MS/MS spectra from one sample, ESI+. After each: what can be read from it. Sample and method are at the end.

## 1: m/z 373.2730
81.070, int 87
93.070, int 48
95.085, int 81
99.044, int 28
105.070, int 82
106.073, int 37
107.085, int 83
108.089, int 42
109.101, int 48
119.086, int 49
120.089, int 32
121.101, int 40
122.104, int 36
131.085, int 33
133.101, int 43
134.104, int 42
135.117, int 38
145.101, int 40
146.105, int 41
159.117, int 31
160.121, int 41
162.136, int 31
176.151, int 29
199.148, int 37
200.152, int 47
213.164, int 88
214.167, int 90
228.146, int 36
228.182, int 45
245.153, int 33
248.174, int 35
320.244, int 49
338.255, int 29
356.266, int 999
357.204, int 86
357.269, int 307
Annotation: Best ion formula, uncertain: C24H37O3+. Much of the strong signal is not assigned to this ion. Retention time: 260 s.

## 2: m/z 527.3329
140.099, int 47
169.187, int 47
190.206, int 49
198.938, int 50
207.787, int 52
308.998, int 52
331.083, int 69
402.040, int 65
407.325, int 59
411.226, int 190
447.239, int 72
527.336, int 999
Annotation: Best ion formula, uncertain: C30H48NaO6+. This scan alone may not settle the call. Retention time: 269 s.

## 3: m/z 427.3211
54.901, int 224
56.002, int 198
69.982, int 227
95.085, int 376 "C7H11+"
99.080, int 238 "C6H11O+"
119.085, int 281 "C9H11+"
121.103, int 234
123.915, int 249
185.133, int 289 "C14H17+"
337.252, int 414 "C24H33O+ (loss of C4H10O2)"
355.262, int 999 "C24H35O2+ (loss of C4H8O)"
356.266, int 490
Annotation: Best ion formula, uncertain: C28H43O3+. This scan alone may not settle the call. Retention time: 271 s.

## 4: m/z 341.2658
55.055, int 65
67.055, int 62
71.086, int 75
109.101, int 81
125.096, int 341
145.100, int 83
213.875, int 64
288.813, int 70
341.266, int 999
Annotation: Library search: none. Ranked ion formulas (unconfirmed): C18H38NaO4+ (79% of fragment height). Fragments with one fitting formula: 125.096 C8H13O+, 109.101 C8H13+, 71.086 C5H11+, 67.055 C5H7+, 55.055 C4H7+. Retention time: 280 s.

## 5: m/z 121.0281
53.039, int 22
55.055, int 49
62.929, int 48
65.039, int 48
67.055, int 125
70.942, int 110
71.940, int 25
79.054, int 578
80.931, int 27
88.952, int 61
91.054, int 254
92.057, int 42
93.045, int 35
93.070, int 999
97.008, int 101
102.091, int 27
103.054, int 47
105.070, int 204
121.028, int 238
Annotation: Ion formula C7H5O2+; adduct and structure open. Much of the strong signal is not assigned to this ion. Retention time: 300 s.

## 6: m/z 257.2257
56.944, int 32
58.974, int 40
81.070, int 69 "C6H9+"
91.912, int 62
95.085, int 235 "C7H11+"
107.085, int 70 "C8H11+"
109.101, int 217 "C8H13+"
118.895, int 36
125.125, int 40
133.101, int 63 "C10H13+"
135.117, int 177 "C10H15+"
140.068, int 375
147.117, int 226 "C11H15+"
149.132, int 148 "C11H17+"
161.132, int 222 "C12H17+ (loss of C7H12)"
175.148, int 215 "C13H19+ (loss of C6H10)"
179.987, int 40
201.163, int 75 "C15H21+ (loss of C4H8)"
239.178, int 82
257.226, int 999 "C19H29+ precursor"
Annotation: Ion formula C19H29+; adduct and structure open. Retention time: 308 s.
Possible structures (probability): Androstane-3,17-diol, CC12CCC3C(CCC4CC(O)CCC43C)C1CCC2O as [M+H-2H2O]+ 30%; Androstenol, CC12C=CCC1C1CCC3CC(O)CCC3(C)C1CC2 as [M+H-H2O]+ 11%; CC12CCCC=C1CCC1C2CCC2(C)C(O)CCC12 as [M+H-H2O]+ 9%; CC12CCCCC1=CCC1C2=CCC2(C)CCCC12 as [M+H]+ 4%; other 46%

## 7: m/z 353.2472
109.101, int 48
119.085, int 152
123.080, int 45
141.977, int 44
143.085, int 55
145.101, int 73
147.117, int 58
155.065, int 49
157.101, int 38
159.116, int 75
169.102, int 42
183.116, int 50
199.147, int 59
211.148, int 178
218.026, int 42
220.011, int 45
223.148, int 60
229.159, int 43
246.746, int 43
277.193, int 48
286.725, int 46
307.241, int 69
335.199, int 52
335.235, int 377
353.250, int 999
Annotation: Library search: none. Formula: undetermined. Neutral losses: CH2O2 to 307.241. Fragments with one fitting formula: 169.102 C13H13+, 159.116 C12H15+, 157.101 C12H13+, 147.117 C11H15+, 145.101 C11H13+, 143.085 C11H11+, 119.085 C9H11+, 109.101 C8H13+. Retention time: 332 s.

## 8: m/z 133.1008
64.928, int 85
74.931, int 65
89.002, int 305
91.054, int 460 "C7H7+ (loss of C3H6)"
92.900, int 254
105.070, int 737 "C8H9+ (loss of C2H4)"
123.965, int 56
133.101, int 999 "C10H13+ precursor"
Annotation: Likely formula C10H14O ([M+H-H2O]+, ion C10H13+). This scan alone may not settle the call. Retention time: 389 s.
Possible structures for C10H14O [M+H-H2O]+ (probability): 4-tert-Butylphenol, CC(C)(C)c1ccc(O)cc1 12%; p-Cymen-8-ol, Cc1ccc(C(C)(C)O)cc1 4%; Cuminyl alcohol, CC(C)c1ccc(CO)cc1 3%; other 81%

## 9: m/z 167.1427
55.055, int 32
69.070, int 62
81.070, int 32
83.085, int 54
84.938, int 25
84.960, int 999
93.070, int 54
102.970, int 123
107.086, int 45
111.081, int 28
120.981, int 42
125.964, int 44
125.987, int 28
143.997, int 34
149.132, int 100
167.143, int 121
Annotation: Ion formula C11H19O+; adduct and structure open. Much of the strong signal is not assigned to this ion. Retention time: 392 s.

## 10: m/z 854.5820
57.067, int 46
57.070, int 90 "C4H9+"
71.086, int 299 "C5H11+"
85.101, int 132 "C6H13+"
87.044, int 387 "C4H7O2+"
88.985, int 54
89.060, int 999 "C4H9O2+"
96.930, int 50
121.065, int 61 "C8H9O+"
133.086, int 551 "C6H13O3+"
147.081, int 68 "C10H11O+"
149.096, int 74 "C10H13O+"
175.096, int 61 "C8H15O4+"
177.112, int 79 "C8H17O4+"
247.205, int 112 "C17H27O+"
291.231, int 108 "C19H31O2+"
420.991, int 56
Annotation: [M+NH4]+ of C43H80O15; a weak lead is CCCCCCCCCc1ccc(OCCOCCOCCOCCOCCOCCOCCOCCOCCOCCOCCOCCOCCOCCO)cc1 or something close to it. Retention time: 405 s.
Possible structures for C43H80O15 [M+NH4]+ (probability): CCCCCCCCCc1ccc(OCCOCCOCCOCCOCCOCCOCCOCCOCCOCCOCCOCCOCCOCCO)cc1 33%; CCC(C)CCC(CC)c1ccc(OCCOCCOCCOCCOCCOCCOCCOCCOCCOCCOCCOCCOCCOCCO)cc1 6%; CCCCCCC(C)(C)c1ccc(OCCOCCOCCOCCOCCOCCOCCOCCOCCOCCOCCOCCOCCOCCO)cc1 4%; other 57%

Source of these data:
Source: Mus musculus
MS platform: Q Exactive
Strain: C57BL/6N
Sleep: ad libitum
Extract: methanol-water (1:1)
Method: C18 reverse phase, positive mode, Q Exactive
Latitude and longitude as deposited: 42.06 N, 87.67 W
Treatment: MV
Material: stool
Time: surgery
Data set: ONR Primary - Stool
Keywords: sleep, GNPS, ONR, Stool, Metabolomics
